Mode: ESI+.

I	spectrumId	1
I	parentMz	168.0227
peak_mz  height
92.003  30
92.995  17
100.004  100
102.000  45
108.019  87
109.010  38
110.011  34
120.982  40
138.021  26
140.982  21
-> Likely calcium adduct ion: CaC5H8N2O2+. It comes off at 0.7 min.

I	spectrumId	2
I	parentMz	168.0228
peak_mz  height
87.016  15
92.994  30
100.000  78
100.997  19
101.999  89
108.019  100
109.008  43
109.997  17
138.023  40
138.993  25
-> Likely magnesium adduct ion: MgC5H8N2OS+. It comes off at 0.8 min.

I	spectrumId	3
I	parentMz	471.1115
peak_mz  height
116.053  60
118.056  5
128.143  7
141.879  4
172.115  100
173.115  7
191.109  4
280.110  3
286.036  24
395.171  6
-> Likely aluminium adduct ion: AlC17H25O12Na+. It comes off at 6.3 min.

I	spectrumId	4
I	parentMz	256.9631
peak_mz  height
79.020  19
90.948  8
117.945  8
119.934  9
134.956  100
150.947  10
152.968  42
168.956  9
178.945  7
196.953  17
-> Likely inorganic or metal-containing ion. It comes off at 8.0 min.

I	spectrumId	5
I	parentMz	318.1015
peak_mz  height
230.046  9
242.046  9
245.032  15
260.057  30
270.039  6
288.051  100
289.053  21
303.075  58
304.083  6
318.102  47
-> Tentatively buxifoliadine-H, COc1c(O)ccc2c(=O)c3c(O)cc(O)c(OC)c3n(C)c12 or a related isomer (C16H15NO6, [M+H]+). Likely class: Quinolines and derivatives. It comes off at 2.8 min.
Ranked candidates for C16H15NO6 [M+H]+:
- buxifoliadine-H, COc1c(O)ccc2c(=O)c3c(O)cc(O)c(OC)c3n(C)c12 0.16
- not listed 0.84
Peaks:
- 230.046 C12H8NO4+ (loss of C4H8O2)
- 242.046 C13H8NO4+ (loss of C3H8O2)
- 260.057 C13H10NO5+ (loss of C3H6O)
- 270.039 C14H8NO5+ (loss of C2H8O)
- 288.051 C14H10NO6+ (loss of C2H6)
- 304.083 C15H14NO6+ (loss of CH2)

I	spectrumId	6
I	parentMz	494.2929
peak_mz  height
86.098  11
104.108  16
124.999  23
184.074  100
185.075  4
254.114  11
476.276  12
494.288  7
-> Ion C23H45NO8P+, likely [M+H]+ of C23H44NO8P; structure open. It comes off at 2.3 min.
Peaks:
- 86.098 C5H12N+
- 104.108 C5H14NO+
- 124.999 C2H6O4P+
- 254.114 C9H21NO5P+
- 476.276 C23H43NO7P+ (loss of H2O)
- 494.288 precursor

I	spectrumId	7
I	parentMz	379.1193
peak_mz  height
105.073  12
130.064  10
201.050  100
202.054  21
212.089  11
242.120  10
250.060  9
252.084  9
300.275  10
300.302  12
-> Ion C20H20NaO6+, likely [M+Na]+ of C20H20O6; structure open. This ion alone may not settle the call. It comes off at 2.5 min.
Peaks:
- 201.050 C10H10NaO3+ (loss of C10H10O3)

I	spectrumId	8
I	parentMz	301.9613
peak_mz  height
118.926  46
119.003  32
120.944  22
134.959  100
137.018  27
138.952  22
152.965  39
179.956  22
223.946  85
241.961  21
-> Likely inorganic or metal-containing ion. A better scan would help confirm this. It comes off at 8.0 min.

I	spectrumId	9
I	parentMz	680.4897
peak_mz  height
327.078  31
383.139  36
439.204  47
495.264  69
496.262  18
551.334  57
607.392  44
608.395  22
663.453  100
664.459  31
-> [M+NH4]+ of C42H63O4P, probably Tris(2,4-di-tert-butylphenyl)phosphate, CC(C)(C)c1ccc(OP(=O)(Oc2ccc(C(C)(C)C)cc2C(C)(C)C)Oc2ccc(C(C)(C)C)cc2C(C)(C)C)c(C(C)(C)C)c1. It comes off at 6.9 min.
Ranked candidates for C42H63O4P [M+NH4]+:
- Tris(2,4-di-tert-butylphenyl)phosphate, CC(C)(C)c1ccc(OP(=O)(Oc2ccc(C(C)(C)C)cc2C(C)(C)C)Oc2ccc(C(C)(C)C)cc2C(C)(C)C)c(C(C)(C)C)c1 0.84
- not listed 0.16
Peaks:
- 383.139 C22H24O4P+
- 439.204 C26H32O4P+
- 495.264 C30H40O4P+ (loss of C12H27N)
- 496.262 C29H39NO4P+ (loss of C13H28)
- 551.334 C34H48O4P+ (loss of C8H19N)
- 607.392 C38H56O4P+ (loss of C4H11N)
- 663.453 C42H64O4P+ (loss of NH3)

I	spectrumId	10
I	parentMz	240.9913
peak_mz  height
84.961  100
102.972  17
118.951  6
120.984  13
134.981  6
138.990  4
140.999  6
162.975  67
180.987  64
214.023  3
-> Likely inorganic or metal-containing ion. It comes off at 7.9 min.

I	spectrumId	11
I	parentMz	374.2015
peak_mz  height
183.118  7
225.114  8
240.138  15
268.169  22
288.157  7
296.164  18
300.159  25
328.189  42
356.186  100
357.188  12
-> Ion C21H28NO5+, likely [M+H]+ of C21H27NO5; structure open. It comes off at 3.1 min.
Peaks:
- 183.118 C14H15+ (loss of C7H13NO5)
- 225.114 C12H17O4+ (loss of C9H11NO)
- 240.138 C16H18NO+ (loss of C5H10O4)
- 268.169 C18H22NO+ (loss of C3H6O4)
- 288.157 C17H22NO3+ (loss of C4H6O2)
- 296.164 C19H22NO2+ (loss of C2H6O3)
- 300.159 C18H22NO3+ (loss of C3H6O2)
- 328.189 C20H26NO3+ (loss of CH2O2)
- 356.186 C21H26NO4+ (loss of H2O)

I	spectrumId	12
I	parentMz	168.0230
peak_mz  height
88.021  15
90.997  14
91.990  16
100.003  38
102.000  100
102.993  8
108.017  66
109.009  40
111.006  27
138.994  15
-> Likely magnesium adduct ion: MgC5H8N2OS+. It comes off at 0.7 min.

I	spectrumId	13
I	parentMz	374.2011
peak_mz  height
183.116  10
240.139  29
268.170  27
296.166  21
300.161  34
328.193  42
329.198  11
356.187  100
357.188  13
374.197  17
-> Ion C21H28NO5+, likely [M+H]+ of C21H27NO5; structure open. It comes off at 3.1 min.
Peaks:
- 183.116 C14H15+ (loss of C7H13NO5)
- 240.139 C16H18NO+ (loss of C5H10O4)
- 268.170 C18H22NO+ (loss of C3H6O4)
- 296.166 C19H22NO2+ (loss of C2H6O3)
- 300.161 C18H22NO3+ (loss of C3H6O2)
- 328.193 C20H26NO3+ (loss of CH2O2)
- 356.187 C21H26NO4+ (loss of H2O)
- 374.197 precursor

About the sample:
Acquired on: Maxis II HD Bruker q-TOF
This injection: material: octanedioic acid; run type: standard
Study: NIH NGC Natural Products 2406 Standards analyzed by untargeted LC-MS/MS in positive ionization mode - part 1
MassIVE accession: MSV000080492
